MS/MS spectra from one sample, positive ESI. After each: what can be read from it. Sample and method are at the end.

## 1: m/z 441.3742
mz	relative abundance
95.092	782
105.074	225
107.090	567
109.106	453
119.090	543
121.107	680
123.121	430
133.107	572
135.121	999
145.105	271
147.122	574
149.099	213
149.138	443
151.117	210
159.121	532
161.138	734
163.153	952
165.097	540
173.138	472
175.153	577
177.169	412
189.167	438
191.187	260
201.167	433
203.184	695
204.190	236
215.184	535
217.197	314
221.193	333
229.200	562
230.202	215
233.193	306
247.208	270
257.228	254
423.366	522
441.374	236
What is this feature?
Composition C30H49O2+; not identified further. This scan alone may not settle the call. Much of the strong signal is not assigned to this ion. It comes off at 7.6 min.

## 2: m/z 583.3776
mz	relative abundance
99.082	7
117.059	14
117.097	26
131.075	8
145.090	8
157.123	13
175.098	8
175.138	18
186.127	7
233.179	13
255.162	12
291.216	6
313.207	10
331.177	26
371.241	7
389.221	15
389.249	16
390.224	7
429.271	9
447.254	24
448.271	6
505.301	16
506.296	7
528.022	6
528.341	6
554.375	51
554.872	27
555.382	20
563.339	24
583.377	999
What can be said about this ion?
Mass differences fit CO to 555.382. Small ions: 99.082 C6H11O+. No formula scored well. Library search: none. It comes off at 7.9 min.

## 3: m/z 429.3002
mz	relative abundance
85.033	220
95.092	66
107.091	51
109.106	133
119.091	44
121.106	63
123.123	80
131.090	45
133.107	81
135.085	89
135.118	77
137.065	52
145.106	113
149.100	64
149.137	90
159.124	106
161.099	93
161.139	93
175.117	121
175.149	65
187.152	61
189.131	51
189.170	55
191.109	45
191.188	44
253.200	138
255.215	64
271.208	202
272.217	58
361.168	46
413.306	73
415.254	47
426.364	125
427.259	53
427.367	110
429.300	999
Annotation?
Best ion formula, uncertain: C25H42NaO4+. This scan alone may not settle the call. It comes off at 7.1 min.

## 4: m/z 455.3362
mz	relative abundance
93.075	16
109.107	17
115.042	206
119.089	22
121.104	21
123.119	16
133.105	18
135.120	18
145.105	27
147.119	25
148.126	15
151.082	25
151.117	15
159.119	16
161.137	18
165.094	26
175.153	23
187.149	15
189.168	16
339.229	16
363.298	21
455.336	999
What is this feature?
Best ion formula, uncertain: C24H48NaO6+. This scan alone may not settle the call. It comes off at 7.3 min.

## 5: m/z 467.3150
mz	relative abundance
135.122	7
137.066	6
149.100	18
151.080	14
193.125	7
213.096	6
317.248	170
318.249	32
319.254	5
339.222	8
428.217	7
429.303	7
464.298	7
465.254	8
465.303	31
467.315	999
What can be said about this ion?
Best ion formula, uncertain: C28H44NaO4+. This scan alone may not settle the call. (p = 0.80). It comes off at 7.3 min.
Peaks: 193.125: C12H17O2+; 467.315: C28H44NaO4+ precursor

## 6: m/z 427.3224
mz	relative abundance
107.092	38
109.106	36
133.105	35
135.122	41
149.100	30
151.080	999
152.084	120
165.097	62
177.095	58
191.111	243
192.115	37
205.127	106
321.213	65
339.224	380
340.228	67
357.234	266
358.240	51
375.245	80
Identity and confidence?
Likely formula C28H42O3 ([M+H]+, ion C28H43O3+). Much of the strong signal is not assigned to this ion. It comes off at 7.3 min.

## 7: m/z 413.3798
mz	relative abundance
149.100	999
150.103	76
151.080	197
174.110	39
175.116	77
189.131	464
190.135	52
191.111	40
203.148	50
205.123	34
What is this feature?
Composition C29H49O+; not identified further. This scan alone may not settle the call. Much of the strong signal is not assigned to this ion. It comes off at 8.0 min.

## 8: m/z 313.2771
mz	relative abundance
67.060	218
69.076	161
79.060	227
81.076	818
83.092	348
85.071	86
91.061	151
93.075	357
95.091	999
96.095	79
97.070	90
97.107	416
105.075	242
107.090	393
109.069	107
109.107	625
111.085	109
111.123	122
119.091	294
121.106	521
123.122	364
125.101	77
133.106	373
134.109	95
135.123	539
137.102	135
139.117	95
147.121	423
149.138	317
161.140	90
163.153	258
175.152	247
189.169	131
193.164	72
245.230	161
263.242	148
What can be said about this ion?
Best ion formula, uncertain: C19H37O3+. This scan alone may not settle the call. Much of the strong signal is not assigned to this ion. It comes off at 7.7 min.

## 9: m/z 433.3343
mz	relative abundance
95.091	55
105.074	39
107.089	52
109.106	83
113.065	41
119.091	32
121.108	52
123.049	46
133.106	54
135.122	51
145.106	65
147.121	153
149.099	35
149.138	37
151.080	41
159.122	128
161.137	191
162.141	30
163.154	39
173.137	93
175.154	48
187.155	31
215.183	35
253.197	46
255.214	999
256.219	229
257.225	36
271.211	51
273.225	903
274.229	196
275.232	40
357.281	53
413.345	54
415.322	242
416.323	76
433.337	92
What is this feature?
Best ion formula, uncertain: C27H45O4+. This scan alone may not settle the call. (p = 0.89). It comes off at 7.2 min.
Peaks: 255.214: C19H27+; 273.225: C19H29O+; 357.281: C24H37O2+ (C3H8O2 lost); 415.322: C27H43O3+ (H2O lost); 433.337: C27H45O4+ precursor
Chance of each structure for C27H44O4 [M+H]+: CC1COC(C2(O)OC3CC4C5CCC6CC(O)CCC6(C)C5CCC4(C)C3C2C)C1 0.17; CC1COC2(OC3CC4C5CCC6CC(O)CCC6(C)C5CCC4(C)C3C2C)C(O)C1 0.04; Barbourgenin, CC1C2C(CC3C4CCC5CC(O)CCC5(C)C4CCC32C)OC12CCC(CO)CO2 0.04; not listed 0.75

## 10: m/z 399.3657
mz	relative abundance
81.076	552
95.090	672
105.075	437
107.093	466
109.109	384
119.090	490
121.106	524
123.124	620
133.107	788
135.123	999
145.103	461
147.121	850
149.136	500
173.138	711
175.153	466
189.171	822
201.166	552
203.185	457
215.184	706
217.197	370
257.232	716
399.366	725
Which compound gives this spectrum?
Best ion formula, uncertain: C28H47O+. It comes off at 7.7 min.

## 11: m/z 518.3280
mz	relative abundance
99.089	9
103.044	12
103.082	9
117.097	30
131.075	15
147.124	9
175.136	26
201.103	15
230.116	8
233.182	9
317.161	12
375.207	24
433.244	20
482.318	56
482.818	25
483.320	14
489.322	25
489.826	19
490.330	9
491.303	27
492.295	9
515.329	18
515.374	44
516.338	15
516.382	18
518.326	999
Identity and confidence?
Best ion formula, uncertain: C26H49NO7P+. This scan alone may not settle the call. It comes off at 7.1 min.

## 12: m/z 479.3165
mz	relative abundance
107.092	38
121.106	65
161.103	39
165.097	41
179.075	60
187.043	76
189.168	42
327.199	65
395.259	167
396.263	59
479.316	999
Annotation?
Best ion formula, uncertain: C29H44NaO4+. This scan alone may not settle the call. It comes off at 7.6 min.

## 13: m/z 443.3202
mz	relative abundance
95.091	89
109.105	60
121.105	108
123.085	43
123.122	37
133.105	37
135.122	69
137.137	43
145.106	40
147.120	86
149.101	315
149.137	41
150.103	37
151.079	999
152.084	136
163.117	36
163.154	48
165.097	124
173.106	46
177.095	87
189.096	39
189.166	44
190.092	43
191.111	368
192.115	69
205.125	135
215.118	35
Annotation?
Best ion formula, uncertain: C28H43O4+. This scan alone may not settle the call. Much of the strong signal is not assigned to this ion. It comes off at 7.9 min.

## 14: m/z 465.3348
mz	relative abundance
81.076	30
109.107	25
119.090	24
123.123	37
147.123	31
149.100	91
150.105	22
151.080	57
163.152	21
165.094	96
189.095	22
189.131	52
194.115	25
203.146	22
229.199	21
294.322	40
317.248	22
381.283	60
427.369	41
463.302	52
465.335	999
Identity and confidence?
Best ion formula, uncertain: C29H46NaO3+. This ion alone may not settle the call. It comes off at 7.4 min.

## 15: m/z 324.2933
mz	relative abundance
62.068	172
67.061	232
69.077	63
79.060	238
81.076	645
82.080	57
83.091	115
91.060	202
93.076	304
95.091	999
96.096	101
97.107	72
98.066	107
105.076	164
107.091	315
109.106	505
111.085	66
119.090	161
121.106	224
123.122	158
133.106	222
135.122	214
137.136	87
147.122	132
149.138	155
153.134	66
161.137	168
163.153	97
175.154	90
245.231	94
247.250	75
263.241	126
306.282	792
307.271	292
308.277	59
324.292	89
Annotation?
Best ion formula, uncertain: C20H38NO2+. This scan alone may not settle the call. Much of the strong signal is not assigned to this ion. It comes off at 7.3 min.

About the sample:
Source: Mus musculus
Instrument: impact
Run details: extract: 50% methanol; treatment: Trypanosoma cruzi infection (CL+Luc); material: feces; latitude and longitude as deposited: 32.84 N, 117.26 W; time: day 90 post-infection; method: LC-MS C18 positive ESI, maXis Impact; health: Chagas disease (infected); infection phase: post
